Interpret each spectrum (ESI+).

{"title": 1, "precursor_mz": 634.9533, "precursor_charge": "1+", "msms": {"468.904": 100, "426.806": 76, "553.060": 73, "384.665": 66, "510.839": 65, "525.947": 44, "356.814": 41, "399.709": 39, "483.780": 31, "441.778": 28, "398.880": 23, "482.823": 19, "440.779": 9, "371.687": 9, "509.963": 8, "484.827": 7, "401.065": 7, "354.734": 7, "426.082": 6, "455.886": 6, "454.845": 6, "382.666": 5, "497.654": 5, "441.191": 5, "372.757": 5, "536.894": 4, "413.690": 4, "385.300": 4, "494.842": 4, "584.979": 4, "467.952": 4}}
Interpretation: Likely inorganic or metal-containing ion. Confidence 0.65. Retention 39.0 min.

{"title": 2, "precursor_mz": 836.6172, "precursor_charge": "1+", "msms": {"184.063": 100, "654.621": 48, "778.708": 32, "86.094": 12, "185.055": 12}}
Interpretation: Tentative composition C48H87NO8P+. Retention 39.0 min.

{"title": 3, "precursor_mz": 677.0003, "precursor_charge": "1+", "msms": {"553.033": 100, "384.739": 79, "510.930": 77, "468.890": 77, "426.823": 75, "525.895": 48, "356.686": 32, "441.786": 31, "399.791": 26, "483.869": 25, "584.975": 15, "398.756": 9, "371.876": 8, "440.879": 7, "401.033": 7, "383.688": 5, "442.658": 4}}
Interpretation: Likely inorganic or metal-containing ion. Confidence 0.65. Retention 39.0 min.

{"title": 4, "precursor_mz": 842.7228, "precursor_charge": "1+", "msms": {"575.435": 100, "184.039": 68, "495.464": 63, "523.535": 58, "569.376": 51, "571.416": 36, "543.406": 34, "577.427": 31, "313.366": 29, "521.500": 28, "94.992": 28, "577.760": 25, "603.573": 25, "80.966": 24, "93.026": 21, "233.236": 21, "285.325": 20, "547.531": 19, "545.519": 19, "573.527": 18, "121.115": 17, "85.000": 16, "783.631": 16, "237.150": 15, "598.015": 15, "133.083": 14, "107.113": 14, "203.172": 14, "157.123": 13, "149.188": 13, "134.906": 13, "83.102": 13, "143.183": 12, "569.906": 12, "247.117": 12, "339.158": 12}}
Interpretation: Tentative composition C53H96NO6+. Retention 39.0 min.

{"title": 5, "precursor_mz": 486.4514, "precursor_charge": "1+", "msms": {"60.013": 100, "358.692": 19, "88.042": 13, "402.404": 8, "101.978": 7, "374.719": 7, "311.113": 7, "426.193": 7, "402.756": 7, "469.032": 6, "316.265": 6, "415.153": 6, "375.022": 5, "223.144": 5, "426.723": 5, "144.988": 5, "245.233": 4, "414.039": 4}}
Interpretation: Tentative composition C29H60NO4+. Some main peaks are unassigned, so the spectrum may be mixed. Retention 39.0 min.

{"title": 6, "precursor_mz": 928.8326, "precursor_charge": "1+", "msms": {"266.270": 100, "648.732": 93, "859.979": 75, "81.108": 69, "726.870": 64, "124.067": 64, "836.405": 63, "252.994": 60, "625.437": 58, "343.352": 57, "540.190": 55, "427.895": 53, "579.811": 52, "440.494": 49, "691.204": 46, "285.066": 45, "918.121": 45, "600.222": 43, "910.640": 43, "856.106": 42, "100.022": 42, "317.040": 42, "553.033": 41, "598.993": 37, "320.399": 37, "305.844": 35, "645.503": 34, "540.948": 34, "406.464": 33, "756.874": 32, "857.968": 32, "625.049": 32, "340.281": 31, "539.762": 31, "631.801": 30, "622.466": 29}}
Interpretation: Tentative composition C59H110NO6+. Retention 39.0 min.

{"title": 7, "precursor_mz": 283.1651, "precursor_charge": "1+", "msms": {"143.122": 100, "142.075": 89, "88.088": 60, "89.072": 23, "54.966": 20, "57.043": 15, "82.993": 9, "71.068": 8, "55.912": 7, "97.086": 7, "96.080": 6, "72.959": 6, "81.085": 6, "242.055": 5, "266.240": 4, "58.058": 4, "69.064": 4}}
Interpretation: Tentative composition C14H23N2O4+. A better scan would help confirm this. Retention 39.0 min.

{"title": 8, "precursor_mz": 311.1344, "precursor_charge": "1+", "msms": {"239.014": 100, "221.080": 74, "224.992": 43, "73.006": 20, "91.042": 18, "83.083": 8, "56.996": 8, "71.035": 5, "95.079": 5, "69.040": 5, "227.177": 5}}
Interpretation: Likely siloxane background ion. A better scan would help confirm this. Confidence 0.93. Retention 39.0 min.

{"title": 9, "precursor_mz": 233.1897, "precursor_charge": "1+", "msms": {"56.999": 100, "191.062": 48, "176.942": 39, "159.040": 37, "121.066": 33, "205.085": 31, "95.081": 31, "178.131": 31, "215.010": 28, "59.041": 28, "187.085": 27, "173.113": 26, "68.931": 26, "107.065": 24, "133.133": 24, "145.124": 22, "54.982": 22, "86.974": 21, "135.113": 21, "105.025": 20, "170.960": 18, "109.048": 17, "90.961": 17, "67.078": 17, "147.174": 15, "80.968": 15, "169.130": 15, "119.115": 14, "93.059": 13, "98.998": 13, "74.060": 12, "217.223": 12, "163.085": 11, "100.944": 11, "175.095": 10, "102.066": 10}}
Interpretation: Unknown. Retention 39.0 min.

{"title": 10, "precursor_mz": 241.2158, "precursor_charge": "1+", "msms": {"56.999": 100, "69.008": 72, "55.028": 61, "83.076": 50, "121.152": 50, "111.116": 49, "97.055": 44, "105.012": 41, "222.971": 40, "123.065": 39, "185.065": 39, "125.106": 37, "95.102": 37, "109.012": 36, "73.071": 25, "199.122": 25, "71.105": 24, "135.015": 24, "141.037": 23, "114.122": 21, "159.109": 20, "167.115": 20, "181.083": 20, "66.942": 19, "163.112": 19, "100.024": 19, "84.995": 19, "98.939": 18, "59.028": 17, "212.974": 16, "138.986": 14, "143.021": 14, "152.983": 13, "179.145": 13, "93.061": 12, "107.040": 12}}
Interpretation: Unknown. Retention 39.0 min.

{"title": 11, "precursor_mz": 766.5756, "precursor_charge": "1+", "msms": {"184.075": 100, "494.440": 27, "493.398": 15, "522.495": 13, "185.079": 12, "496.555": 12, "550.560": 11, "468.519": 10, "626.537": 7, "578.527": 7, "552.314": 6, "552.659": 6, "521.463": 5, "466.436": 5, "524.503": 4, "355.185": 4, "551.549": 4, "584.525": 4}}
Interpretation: Tentative composition C44H81NO7P+. Likely class: Glycerophospholipids. Confidence 0.83. Retention 39.0 min.
Peaks:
  m/z 524.503 C33H66NO3+
  m/z 184.075 C12H10NO+

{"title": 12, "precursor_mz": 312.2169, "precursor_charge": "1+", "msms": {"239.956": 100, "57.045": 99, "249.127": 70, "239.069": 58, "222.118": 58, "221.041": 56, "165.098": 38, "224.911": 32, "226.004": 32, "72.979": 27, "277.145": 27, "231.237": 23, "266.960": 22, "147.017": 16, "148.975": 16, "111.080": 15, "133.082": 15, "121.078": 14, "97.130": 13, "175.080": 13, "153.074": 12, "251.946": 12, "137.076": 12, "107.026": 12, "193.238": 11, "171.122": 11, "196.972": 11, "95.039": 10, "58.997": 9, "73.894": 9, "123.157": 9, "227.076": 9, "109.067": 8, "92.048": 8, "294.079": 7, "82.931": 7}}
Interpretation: Tentative composition C17H30NO4+. Some main peaks are unassigned, so the spectrum may be mixed. Retention 39.0 min.

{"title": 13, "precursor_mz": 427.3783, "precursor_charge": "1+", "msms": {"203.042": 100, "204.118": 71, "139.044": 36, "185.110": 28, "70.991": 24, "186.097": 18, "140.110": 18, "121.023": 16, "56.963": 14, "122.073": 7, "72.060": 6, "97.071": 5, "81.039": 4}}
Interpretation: Composition C26H51O4+; not identified further. A better scan would help confirm this. Some main peaks are unassigned, so the spectrum may be mixed. Retention 39.0 min.

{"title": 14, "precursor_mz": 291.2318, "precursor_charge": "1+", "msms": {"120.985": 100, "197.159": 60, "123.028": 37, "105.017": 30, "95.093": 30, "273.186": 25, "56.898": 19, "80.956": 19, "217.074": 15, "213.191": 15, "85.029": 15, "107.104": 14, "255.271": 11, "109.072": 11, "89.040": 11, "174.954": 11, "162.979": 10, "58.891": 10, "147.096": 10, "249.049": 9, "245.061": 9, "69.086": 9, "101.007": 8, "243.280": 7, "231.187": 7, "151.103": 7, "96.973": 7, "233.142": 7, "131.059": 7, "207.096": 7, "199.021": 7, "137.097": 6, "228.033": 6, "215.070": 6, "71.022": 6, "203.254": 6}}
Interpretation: Tentative composition C19H31O2+. Some main peaks are unassigned, so the spectrum may be mixed. Retention 39.0 min.

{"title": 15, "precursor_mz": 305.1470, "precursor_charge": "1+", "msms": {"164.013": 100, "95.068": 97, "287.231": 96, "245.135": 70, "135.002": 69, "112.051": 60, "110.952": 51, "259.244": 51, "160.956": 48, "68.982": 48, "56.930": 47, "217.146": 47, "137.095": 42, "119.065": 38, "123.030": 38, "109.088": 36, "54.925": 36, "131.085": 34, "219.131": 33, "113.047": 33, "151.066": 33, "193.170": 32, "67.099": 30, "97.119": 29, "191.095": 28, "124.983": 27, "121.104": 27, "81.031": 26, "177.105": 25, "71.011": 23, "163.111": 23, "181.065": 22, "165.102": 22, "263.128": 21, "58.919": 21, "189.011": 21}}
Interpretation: Tentative composition C14H22N2NaO4+. This ion alone may not settle the call. Retention 39.0 min.

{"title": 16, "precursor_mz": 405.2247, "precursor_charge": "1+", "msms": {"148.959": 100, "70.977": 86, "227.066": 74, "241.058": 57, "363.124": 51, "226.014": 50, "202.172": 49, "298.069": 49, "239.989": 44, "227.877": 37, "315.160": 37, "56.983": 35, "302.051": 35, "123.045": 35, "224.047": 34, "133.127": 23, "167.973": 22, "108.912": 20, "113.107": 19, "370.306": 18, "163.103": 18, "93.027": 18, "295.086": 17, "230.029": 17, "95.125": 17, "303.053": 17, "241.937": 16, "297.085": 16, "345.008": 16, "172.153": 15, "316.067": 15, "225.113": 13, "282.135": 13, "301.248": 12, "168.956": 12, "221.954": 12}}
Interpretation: Tentative composition C21H34NaO6+. This ion alone may not settle the call. Some main peaks are unassigned, so the spectrum may be mixed. Retention 39.0 min.

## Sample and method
Sample origin: Homo sapiens
Mass spectrometer: Orbitrap Eclipse
Study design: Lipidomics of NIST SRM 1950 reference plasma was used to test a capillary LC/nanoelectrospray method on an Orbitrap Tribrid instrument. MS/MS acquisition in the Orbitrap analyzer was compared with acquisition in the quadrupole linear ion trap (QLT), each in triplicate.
Method: MS/MS in quadrupole linear ion trap
Material: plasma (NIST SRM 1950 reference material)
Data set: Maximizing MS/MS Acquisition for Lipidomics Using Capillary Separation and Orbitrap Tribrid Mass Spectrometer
